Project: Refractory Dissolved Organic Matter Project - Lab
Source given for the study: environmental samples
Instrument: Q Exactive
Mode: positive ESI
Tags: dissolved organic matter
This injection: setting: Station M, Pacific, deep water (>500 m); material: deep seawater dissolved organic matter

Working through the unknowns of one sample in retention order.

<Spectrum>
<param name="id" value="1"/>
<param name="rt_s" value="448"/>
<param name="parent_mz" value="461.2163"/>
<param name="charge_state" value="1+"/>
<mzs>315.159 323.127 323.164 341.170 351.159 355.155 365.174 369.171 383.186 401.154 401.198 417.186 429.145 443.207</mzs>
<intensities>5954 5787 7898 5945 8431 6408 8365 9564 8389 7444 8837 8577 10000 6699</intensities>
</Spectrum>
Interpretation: Ion formula C25H33O8+; adduct and structure open. A better scan would help confirm this.

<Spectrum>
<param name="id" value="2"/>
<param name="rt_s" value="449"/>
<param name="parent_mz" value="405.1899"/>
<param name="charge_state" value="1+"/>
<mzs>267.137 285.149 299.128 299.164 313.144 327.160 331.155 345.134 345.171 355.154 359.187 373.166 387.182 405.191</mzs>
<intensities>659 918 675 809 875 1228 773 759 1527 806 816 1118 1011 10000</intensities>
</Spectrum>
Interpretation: Ion formula C22H29O7+; adduct and structure open. A better scan would help confirm this.

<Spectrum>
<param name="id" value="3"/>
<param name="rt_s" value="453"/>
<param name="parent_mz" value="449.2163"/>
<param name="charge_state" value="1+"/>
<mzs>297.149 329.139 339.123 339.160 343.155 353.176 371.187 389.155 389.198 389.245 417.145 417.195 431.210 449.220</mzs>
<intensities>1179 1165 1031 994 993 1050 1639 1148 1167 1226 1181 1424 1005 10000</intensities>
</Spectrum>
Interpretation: Tentative composition C24H33O8+. A better scan would help confirm this.
